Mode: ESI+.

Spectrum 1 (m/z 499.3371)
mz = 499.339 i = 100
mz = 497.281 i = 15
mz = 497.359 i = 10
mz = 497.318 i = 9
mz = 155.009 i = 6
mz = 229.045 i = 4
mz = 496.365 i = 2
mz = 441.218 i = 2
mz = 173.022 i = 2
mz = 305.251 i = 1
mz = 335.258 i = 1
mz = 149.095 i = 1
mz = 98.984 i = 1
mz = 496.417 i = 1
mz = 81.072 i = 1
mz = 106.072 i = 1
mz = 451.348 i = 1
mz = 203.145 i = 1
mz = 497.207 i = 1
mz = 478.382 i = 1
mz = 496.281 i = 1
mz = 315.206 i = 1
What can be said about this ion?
Tentative composition C24H52O8P+. A better scan would help confirm this. Observed at 584 s.

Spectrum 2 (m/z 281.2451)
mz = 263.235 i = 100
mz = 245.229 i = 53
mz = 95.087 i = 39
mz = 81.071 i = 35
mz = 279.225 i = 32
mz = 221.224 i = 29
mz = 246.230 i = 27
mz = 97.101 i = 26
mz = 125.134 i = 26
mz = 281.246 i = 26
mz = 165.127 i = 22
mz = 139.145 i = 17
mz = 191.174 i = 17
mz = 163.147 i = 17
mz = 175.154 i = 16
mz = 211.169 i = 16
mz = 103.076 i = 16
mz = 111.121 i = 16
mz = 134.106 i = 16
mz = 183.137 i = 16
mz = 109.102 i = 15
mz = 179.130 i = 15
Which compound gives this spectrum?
Tentative composition C18H33O2+. Observed at 592 s.

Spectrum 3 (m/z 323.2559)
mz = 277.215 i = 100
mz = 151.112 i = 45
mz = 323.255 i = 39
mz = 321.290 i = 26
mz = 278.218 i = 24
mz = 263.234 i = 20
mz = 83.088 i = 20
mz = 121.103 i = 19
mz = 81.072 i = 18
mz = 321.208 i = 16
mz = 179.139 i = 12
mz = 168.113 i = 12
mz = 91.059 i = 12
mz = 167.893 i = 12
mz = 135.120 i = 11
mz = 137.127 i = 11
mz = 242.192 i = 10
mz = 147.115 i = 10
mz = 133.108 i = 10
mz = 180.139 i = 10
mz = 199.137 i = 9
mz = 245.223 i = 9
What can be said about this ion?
Tentative composition C20H35O3+. Observed at 590 s.

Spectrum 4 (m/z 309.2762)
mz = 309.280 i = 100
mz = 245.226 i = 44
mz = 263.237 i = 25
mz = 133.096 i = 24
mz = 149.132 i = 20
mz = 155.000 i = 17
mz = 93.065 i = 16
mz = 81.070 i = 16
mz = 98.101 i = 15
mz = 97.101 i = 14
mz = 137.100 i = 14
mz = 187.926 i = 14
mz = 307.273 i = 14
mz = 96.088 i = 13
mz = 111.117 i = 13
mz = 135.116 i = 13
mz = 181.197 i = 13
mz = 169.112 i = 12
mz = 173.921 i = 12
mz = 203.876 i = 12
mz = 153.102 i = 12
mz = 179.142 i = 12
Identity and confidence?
Probably FA 18:2 ethyl ester, C20H36O2, as [M+H]+. Observed at 591 s.

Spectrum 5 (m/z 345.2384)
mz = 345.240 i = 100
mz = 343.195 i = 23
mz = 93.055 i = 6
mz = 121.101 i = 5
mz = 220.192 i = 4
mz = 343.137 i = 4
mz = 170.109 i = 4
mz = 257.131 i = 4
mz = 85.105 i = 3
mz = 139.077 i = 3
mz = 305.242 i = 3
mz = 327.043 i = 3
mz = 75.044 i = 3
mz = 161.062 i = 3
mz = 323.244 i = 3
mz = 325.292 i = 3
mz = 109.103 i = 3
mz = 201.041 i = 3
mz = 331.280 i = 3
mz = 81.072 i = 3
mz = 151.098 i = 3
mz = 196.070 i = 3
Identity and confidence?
Tentative composition C22H33O3+. A better scan would help confirm this. Observed at 581 s.

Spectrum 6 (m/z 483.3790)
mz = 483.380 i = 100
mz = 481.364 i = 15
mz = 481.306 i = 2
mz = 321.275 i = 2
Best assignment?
Tentative composition C30H52NaO3+. Observed at 592 s.

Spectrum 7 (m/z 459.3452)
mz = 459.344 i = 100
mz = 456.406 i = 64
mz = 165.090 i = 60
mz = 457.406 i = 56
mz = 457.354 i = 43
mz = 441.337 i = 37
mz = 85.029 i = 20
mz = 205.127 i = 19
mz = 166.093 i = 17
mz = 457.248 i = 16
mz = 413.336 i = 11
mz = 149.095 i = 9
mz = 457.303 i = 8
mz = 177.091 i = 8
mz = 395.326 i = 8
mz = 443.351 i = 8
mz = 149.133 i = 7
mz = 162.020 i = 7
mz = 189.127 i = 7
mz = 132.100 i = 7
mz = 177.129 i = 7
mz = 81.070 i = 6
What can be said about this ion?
Ion formula C29H47O4+; adduct and structure open. A better scan would help confirm this. Observed at 588 s.

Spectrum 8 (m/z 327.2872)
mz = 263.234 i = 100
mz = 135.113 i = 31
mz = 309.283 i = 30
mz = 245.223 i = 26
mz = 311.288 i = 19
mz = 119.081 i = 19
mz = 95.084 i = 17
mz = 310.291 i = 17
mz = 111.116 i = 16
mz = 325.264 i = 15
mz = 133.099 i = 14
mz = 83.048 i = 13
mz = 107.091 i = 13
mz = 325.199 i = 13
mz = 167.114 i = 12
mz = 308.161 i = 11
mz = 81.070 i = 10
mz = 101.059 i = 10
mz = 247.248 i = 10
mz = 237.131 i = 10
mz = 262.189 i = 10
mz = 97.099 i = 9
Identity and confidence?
Tentative composition C20H39O3+. Some main peaks are unassigned, so the spectrum may be mixed. Observed at 591 s.

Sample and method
Organism or sample type: Mus musculus
Instrument: maXis
Preparation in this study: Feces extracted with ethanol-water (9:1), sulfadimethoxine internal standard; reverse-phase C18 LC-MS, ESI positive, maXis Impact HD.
Run details: material: feces; antibiotics: none; time: 5 months; strain: C57Bl/6; extract: ethanol-water (9:1); health: FVB, NASH driven HCC; method: reverse phase C18, ESI positive, maXis Impact HD; treatment: high-fat diet
Data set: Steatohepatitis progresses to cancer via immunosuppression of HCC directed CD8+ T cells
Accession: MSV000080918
